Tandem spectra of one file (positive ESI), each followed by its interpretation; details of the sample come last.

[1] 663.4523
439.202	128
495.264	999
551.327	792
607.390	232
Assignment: [M+H]+ of C42H63O4P; probably Tris(2,4-di-tert-butylphenyl)phosphate, CC(C)(C)c1ccc(OP(=O)(Oc2ccc(C(C)(C)C)cc2C(C)(C)C)Oc2ccc(C(C)(C)C)cc2C(C)(C)C)c(C(C)(C)C)c1 or a near isomer. RT = 82.4 min.
Candidates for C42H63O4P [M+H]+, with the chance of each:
  Tris(2,4-di-tert-butylphenyl)phosphate, CC(C)(C)c1ccc(OP(=O)(Oc2ccc(C(C)(C)C)cc2C(C)(C)C)Oc2ccc(C(C)(C)C)cc2C(C)(C)C)c(C(C)(C)C)c1 0.49
  tris(3,5-ditert-butylphenyl) phosphate, CC(C)(C)c1cc(OP(=O)(Oc2cc(C(C)(C)C)cc(C(C)(C)C)c2)Oc2cc(C(C)(C)C)cc(C(C)(C)C)c2)cc(C(C)(C)C)c1 0.04
  other 0.47
Fragment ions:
  607.390 = C38H56O4P+ (C4H8 lost)
  551.327 = C34H48O4P+
  495.264 = C30H40O4P+
  439.202 = C26H32O4P+

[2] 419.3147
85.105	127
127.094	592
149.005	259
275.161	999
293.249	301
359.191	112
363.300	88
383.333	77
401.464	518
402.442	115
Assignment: Ion formula probably C26H43O4+. Some main peaks are unassigned, so the spectrum may be mixed. RT = 82.6 min

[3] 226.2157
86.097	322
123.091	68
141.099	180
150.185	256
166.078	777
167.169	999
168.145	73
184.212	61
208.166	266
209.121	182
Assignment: Ion formula probably C14H28NO+. This scan alone may not settle the call. Some main peaks are unassigned, so the spectrum may be mixed. RT = 82.7 min

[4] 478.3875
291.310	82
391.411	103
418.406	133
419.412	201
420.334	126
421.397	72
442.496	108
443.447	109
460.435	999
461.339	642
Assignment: Ion formula probably C29H52NO4+. This scan alone may not settle the call. Some main peaks are unassigned, so the spectrum may be mixed. RT = 82.7 min

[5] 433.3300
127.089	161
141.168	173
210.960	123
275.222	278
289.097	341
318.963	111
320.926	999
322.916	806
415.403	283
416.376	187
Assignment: Ion formula probably C27H45O4+. This scan alone may not settle the call. Some main peaks are unassigned, so the spectrum may be mixed. RT = 82.8 min

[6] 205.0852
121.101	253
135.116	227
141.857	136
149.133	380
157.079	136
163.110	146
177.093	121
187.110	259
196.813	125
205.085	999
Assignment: Ion formula probably C12H13O3+. This scan alone may not settle the call. RT = 82.8 min

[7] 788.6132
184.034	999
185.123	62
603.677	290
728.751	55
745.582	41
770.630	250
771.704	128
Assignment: Ion formula probably C44H87NO8P+. RT = 82.9 min

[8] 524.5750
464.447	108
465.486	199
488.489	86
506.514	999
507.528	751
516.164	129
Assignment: The ion is C35H74NO+. This scan alone may not settle the call. RT = 83.0 min

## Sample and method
Organism or sample type: Homo sapiens
Acquired on: LTQ Orbitrap Velos
Time: 24 h
Method: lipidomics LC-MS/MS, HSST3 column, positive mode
Material: primary lung fibroblasts
Treatment: icMERS-CoV infection
Data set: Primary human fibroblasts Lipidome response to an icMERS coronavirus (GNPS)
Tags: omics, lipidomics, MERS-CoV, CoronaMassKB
